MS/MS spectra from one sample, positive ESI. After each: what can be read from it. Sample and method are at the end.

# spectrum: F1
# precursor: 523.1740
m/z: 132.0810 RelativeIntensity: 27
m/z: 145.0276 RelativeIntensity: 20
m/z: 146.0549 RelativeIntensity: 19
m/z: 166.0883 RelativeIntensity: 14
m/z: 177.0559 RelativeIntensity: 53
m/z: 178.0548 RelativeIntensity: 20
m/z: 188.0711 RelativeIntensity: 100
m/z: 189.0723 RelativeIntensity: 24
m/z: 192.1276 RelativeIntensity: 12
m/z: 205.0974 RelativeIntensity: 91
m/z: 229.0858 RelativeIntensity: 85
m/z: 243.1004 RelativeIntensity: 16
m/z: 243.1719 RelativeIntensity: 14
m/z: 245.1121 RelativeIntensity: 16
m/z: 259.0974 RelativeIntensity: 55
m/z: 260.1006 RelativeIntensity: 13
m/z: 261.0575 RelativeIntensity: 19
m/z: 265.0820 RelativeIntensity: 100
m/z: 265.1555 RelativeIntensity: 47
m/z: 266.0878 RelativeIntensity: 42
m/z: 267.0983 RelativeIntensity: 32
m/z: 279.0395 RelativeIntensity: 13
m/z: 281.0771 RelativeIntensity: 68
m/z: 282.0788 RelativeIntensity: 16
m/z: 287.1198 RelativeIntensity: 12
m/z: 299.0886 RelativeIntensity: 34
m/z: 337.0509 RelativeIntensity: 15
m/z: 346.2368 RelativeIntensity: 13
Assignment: Fragments with one fitting formula: 132.0810 C9H10N+. Formula: undetermined. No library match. tR 0.8 min.

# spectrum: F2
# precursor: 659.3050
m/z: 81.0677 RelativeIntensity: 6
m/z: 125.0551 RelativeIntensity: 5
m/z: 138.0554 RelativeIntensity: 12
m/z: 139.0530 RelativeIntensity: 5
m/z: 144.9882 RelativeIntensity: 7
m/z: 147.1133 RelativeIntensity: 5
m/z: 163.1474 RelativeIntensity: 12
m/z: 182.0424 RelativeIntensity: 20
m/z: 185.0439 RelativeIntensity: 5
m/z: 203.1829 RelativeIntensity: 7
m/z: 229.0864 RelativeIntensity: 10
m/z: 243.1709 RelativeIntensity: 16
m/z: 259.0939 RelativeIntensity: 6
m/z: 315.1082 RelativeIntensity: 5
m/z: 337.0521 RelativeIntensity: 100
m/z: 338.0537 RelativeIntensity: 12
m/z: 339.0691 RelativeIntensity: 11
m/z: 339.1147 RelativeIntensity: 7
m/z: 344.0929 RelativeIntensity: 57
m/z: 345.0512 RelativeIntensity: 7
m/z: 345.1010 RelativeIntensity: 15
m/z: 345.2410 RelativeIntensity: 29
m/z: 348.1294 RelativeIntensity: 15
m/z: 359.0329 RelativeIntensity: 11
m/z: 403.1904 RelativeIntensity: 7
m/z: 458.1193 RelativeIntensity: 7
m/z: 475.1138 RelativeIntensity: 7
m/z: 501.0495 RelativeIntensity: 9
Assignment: Fragments with one fitting formula: 163.1474 C12H19+, 138.0554 C7H8NO2+. Formula: undetermined. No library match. tR 0.8 min.

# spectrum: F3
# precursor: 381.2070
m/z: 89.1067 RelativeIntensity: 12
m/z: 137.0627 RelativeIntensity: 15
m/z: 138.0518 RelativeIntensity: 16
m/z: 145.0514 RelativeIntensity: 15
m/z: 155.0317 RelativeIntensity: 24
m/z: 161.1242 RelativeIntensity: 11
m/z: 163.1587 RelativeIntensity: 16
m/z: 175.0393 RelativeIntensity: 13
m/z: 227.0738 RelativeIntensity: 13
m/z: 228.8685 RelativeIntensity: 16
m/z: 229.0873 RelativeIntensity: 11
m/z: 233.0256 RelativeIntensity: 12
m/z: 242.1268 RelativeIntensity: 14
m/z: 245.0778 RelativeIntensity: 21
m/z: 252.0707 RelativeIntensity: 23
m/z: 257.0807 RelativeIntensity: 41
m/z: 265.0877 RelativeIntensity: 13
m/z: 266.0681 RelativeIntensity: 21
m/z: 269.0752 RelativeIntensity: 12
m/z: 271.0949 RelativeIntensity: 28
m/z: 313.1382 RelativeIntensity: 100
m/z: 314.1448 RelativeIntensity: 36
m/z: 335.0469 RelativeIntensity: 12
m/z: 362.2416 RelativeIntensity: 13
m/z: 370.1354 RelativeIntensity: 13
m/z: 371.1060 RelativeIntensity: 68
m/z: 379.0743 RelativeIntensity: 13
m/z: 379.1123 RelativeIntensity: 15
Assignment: Best ion formula, uncertain: C24H29O4+. This scan alone may not settle the call. Much of the strong signal is not assigned to this ion. tR 0.8 min.

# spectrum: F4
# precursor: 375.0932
m/z: 96.0838 RelativeIntensity: 5
m/z: 114.0531 RelativeIntensity: 6
m/z: 116.0719 RelativeIntensity: 20
m/z: 121.0395 RelativeIntensity: 5
m/z: 127.0392 RelativeIntensity: 100 ion: C6H7O3+
m/z: 135.0430 RelativeIntensity: 8 ion: C8H7O2+
m/z: 136.0632 RelativeIntensity: 13
m/z: 138.0273 RelativeIntensity: 5
m/z: 145.0483 RelativeIntensity: 7
m/z: 147.0459 RelativeIntensity: 8
m/z: 163.0377 RelativeIntensity: 10
m/z: 175.0269 RelativeIntensity: 5
m/z: 187.0474 RelativeIntensity: 5
m/z: 193.0527 RelativeIntensity: 7
m/z: 196.0611 RelativeIntensity: 6
m/z: 202.1287 RelativeIntensity: 6
m/z: 213.0597 RelativeIntensity: 8 ion: C6H13O8+
m/z: 223.0388 RelativeIntensity: 5
m/z: 228.0771 RelativeIntensity: 6
m/z: 229.0860 RelativeIntensity: 7 ion: C14H13O3+
m/z: 241.0436 RelativeIntensity: 5
m/z: 268.1812 RelativeIntensity: 5
m/z: 281.0796 RelativeIntensity: 8
m/z: 290.0802 RelativeIntensity: 5
m/z: 310.0250 RelativeIntensity: 5
m/z: 330.1125 RelativeIntensity: 5
m/z: 373.1187 RelativeIntensity: 5
m/z: 375.0922 RelativeIntensity: 5 ion: precursor
Assignment: Best ion formula, uncertain: C15H19O11+. This scan alone may not settle the call. tR 0.8 min.

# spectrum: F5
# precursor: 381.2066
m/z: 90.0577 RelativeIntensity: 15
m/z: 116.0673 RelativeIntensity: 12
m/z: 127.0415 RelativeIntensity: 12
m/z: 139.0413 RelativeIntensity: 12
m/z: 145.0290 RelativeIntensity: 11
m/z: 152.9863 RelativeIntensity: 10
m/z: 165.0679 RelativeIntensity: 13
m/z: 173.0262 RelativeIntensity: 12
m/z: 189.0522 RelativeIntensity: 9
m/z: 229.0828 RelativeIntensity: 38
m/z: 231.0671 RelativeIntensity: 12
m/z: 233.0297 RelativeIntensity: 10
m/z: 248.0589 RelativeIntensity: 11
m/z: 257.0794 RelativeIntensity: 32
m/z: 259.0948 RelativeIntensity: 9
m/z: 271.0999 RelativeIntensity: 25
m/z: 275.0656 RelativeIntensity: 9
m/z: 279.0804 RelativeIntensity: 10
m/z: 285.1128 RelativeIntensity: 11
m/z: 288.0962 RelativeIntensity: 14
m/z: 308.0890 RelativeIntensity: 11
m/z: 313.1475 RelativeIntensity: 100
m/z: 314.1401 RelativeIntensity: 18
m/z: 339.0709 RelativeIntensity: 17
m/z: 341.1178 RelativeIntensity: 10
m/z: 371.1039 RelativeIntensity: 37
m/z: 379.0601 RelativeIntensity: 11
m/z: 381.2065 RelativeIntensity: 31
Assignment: Best ion formula, uncertain: C24H29O4+. This scan alone may not settle the call. Much of the strong signal is not assigned to this ion. tR 0.8 min.

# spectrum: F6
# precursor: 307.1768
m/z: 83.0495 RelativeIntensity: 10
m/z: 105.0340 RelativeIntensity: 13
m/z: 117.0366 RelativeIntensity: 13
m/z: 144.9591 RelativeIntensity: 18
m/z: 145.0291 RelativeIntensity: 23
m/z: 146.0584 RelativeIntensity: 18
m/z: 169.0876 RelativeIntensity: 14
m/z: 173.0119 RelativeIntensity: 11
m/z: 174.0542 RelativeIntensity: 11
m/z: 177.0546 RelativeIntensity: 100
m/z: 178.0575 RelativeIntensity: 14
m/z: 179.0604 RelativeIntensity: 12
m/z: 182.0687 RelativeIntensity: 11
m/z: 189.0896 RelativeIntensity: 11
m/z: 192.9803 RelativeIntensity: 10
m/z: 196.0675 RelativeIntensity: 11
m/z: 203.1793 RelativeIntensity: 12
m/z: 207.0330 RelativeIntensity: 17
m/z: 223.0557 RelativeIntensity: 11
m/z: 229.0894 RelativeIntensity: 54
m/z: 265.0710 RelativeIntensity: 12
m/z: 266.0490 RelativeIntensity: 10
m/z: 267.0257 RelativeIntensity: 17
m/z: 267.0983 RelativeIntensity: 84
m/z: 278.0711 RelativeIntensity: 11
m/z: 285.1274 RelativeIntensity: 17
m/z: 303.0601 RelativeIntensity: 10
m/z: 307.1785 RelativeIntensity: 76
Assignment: Fragments with one fitting formula: 83.0495 C5H7O+. Formula: undetermined. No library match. tR 0.8 min.

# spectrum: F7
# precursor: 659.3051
m/z: 81.0323 RelativeIntensity: 10
m/z: 106.0350 RelativeIntensity: 8
m/z: 138.0504 RelativeIntensity: 28
m/z: 163.1482 RelativeIntensity: 7 ion: C12H19+
m/z: 182.0417 RelativeIntensity: 30
m/z: 183.0904 RelativeIntensity: 6
m/z: 203.1792 RelativeIntensity: 16 ion: C15H23+
m/z: 221.1867 RelativeIntensity: 5 ion: C13H26NaO+
m/z: 225.1158 RelativeIntensity: 6
m/z: 229.0874 RelativeIntensity: 16
m/z: 259.0976 RelativeIntensity: 14
m/z: 261.0154 RelativeIntensity: 7
m/z: 291.0825 RelativeIntensity: 6 ion: C13H16NaO6+
m/z: 337.0548 RelativeIntensity: 100 ion: C15H13O9+
m/z: 338.0576 RelativeIntensity: 26
m/z: 339.0623 RelativeIntensity: 13
m/z: 339.1024 RelativeIntensity: 6 ion: C23H15O3+
m/z: 340.0683 RelativeIntensity: 7
m/z: 344.0946 RelativeIntensity: 79
m/z: 345.0631 RelativeIntensity: 5
m/z: 345.0996 RelativeIntensity: 18
m/z: 345.2378 RelativeIntensity: 25
m/z: 346.0977 RelativeIntensity: 7
m/z: 346.2457 RelativeIntensity: 10
m/z: 350.1548 RelativeIntensity: 6
m/z: 365.1145 RelativeIntensity: 12
m/z: 458.1170 RelativeIntensity: 5
m/z: 466.0466 RelativeIntensity: 6
Assignment: Best ion formula, uncertain: C33H48NaO12+. This scan alone may not settle the call. tR 0.8 min.

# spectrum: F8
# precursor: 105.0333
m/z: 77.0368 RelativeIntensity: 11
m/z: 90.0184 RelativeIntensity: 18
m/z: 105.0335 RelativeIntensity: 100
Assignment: Ion formula C7H5O+; adduct and structure open. This scan alone may not settle the call. tR 0.8 min.

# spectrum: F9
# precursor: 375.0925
m/z: 99.0422 RelativeIntensity: 6
m/z: 116.0702 RelativeIntensity: 10
m/z: 127.0395 RelativeIntensity: 100 ion: C6H7O3+
m/z: 128.0438 RelativeIntensity: 5
m/z: 136.0602 RelativeIntensity: 4
m/z: 147.0440 RelativeIntensity: 9 ion: C9H7O2+
m/z: 163.0489 RelativeIntensity: 7
m/z: 177.0592 RelativeIntensity: 4
m/z: 213.0597 RelativeIntensity: 7 ion: C6H13O8+
m/z: 217.0467 RelativeIntensity: 6
m/z: 219.0267 RelativeIntensity: 4
m/z: 226.0626 RelativeIntensity: 4
m/z: 228.0692 RelativeIntensity: 6
m/z: 229.0881 RelativeIntensity: 16
m/z: 250.0743 RelativeIntensity: 7
m/z: 267.0341 RelativeIntensity: 5 ion: C8H11O10+
m/z: 286.9877 RelativeIntensity: 4
m/z: 303.9655 RelativeIntensity: 5
m/z: 373.1137 RelativeIntensity: 11
Assignment: Best ion formula, uncertain: C15H19O11+. This scan alone may not settle the call. tR 0.8 min.

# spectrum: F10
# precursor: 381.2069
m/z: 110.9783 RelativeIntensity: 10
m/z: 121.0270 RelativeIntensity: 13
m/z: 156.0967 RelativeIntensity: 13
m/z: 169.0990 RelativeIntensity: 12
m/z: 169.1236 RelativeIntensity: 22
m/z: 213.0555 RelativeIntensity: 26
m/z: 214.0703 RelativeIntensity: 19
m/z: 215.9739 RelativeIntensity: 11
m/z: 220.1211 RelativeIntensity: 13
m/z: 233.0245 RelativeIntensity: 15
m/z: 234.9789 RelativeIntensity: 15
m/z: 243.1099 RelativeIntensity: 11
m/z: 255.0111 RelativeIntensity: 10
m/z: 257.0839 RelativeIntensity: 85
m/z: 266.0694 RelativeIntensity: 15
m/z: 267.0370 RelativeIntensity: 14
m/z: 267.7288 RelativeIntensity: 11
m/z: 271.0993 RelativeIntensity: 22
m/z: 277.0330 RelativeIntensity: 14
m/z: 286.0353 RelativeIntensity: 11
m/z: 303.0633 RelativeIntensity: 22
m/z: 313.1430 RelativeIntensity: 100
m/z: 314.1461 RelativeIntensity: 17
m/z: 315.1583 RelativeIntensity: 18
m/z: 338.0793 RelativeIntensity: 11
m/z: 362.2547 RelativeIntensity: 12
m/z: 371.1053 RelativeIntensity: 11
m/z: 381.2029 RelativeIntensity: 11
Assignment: Best ion formula, uncertain: C24H29O4+. This scan alone may not settle the call. Much of the strong signal is not assigned to this ion. tR 0.8 min.

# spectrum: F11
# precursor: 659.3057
m/z: 81.0316 RelativeIntensity: 7 ion: C3H6NaO+
m/z: 105.0326 RelativeIntensity: 9 ion: C7H5O+
m/z: 125.0537 RelativeIntensity: 6
m/z: 138.0516 RelativeIntensity: 22
m/z: 160.0616 RelativeIntensity: 8
m/z: 163.1508 RelativeIntensity: 14
m/z: 175.0419 RelativeIntensity: 7
m/z: 177.0569 RelativeIntensity: 9
m/z: 182.0398 RelativeIntensity: 11
m/z: 229.0819 RelativeIntensity: 15
m/z: 243.1721 RelativeIntensity: 9 ion: C15H24NaO+
m/z: 322.1219 RelativeIntensity: 8
m/z: 336.9455 RelativeIntensity: 7
m/z: 337.0542 RelativeIntensity: 85
m/z: 338.0558 RelativeIntensity: 24
m/z: 339.0917 RelativeIntensity: 6 ion: C12H19O11+
m/z: 340.0545 RelativeIntensity: 9
m/z: 344.0943 RelativeIntensity: 100
m/z: 345.1045 RelativeIntensity: 11
m/z: 345.2395 RelativeIntensity: 36 ion: C20H34NaO3+
m/z: 346.0929 RelativeIntensity: 10
m/z: 347.1220 RelativeIntensity: 7
m/z: 354.0959 RelativeIntensity: 7
m/z: 366.1123 RelativeIntensity: 6
m/z: 392.9967 RelativeIntensity: 7
m/z: 403.1929 RelativeIntensity: 6 ion: C17H32NaO9+
m/z: 423.1150 RelativeIntensity: 7
m/z: 644.1691 RelativeIntensity: 6
Assignment: Best ion formula, uncertain: C33H48NaO12+. This scan alone may not settle the call. tR 0.8 min.

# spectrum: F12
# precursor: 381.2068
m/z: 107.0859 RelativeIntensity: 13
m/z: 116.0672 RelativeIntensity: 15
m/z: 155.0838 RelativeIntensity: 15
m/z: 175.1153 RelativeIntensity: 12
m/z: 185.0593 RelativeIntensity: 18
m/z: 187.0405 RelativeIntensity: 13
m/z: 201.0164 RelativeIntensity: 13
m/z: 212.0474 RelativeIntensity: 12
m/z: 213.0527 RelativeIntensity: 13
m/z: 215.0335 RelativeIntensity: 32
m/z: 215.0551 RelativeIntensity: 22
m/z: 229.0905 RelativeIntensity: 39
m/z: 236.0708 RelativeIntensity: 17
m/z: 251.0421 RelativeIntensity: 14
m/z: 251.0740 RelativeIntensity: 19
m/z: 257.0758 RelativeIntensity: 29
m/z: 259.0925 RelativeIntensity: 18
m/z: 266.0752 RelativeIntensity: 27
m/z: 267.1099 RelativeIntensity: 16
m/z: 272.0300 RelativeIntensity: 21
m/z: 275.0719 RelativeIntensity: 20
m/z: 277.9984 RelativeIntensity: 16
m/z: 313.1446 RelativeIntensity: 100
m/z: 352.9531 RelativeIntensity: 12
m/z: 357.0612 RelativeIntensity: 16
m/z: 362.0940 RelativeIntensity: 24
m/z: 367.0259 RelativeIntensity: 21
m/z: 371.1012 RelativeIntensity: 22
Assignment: Best ion formula, uncertain: C24H29O4+. This scan alone may not settle the call. Much of the strong signal is not assigned to this ion. tR 0.8 min.

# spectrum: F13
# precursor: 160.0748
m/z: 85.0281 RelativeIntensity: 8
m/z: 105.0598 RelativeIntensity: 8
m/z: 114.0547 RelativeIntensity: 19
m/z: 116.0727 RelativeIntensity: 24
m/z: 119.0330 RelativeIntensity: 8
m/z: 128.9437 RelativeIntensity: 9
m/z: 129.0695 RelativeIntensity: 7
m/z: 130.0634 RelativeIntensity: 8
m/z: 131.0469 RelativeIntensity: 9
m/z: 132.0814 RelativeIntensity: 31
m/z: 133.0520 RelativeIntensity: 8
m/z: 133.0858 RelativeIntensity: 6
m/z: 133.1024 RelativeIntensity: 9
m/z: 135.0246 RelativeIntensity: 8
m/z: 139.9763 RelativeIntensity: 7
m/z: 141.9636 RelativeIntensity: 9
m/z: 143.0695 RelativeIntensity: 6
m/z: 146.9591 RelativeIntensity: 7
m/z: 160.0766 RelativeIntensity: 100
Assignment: Mass differences fit CH2O to 130.0634. Fragments with one fitting formula: 129.0695 C10H9+. Formula: undetermined. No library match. tR 0.9 min.

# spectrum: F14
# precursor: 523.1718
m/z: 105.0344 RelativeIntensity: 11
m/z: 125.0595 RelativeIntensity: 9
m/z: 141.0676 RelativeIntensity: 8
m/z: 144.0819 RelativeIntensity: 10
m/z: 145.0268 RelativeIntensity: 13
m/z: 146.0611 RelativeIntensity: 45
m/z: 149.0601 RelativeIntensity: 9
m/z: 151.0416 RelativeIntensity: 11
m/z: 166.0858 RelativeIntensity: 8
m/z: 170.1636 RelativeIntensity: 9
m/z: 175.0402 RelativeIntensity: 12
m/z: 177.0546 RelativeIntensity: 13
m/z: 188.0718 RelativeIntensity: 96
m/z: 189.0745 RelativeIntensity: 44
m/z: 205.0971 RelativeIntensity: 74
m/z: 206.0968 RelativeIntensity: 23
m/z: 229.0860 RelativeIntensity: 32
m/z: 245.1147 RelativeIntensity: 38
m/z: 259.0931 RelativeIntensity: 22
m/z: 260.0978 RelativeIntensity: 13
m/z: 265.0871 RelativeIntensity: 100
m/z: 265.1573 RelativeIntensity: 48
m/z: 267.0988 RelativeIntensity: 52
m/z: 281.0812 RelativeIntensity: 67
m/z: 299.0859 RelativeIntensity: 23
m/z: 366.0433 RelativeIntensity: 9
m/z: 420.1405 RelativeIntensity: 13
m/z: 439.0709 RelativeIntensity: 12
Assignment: Fragments with one fitting formula: 125.0595 C7H9O2+. Formula: undetermined. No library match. tR 0.9 min.

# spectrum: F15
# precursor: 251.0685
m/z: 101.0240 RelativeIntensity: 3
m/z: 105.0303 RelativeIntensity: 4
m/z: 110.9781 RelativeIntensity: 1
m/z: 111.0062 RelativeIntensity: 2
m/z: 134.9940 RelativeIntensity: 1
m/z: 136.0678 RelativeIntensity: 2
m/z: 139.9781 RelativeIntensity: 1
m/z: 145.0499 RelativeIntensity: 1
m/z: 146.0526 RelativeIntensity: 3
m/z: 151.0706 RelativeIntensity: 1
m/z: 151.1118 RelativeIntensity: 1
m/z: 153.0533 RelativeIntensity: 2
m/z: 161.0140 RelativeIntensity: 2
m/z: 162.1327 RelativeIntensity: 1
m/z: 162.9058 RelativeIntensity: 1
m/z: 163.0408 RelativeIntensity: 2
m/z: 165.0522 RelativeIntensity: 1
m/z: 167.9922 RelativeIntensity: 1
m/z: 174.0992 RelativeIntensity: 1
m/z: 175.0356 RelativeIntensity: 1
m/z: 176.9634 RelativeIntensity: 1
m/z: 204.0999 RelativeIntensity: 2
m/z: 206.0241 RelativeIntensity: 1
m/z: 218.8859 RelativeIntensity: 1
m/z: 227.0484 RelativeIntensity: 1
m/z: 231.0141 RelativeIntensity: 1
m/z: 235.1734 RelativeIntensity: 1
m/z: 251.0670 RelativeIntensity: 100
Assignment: Ion formula C14H12NaO3+; adduct and structure open. Another ion of the same compound would help confirm this. tR 0.9 min.

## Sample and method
Species: Citrus sinensis
MS platform: maXis 4G
Preparation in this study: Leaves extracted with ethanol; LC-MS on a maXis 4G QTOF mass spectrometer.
Sample: extract: ethanol; material: leaf; method: maXis 4G LC-MS
Data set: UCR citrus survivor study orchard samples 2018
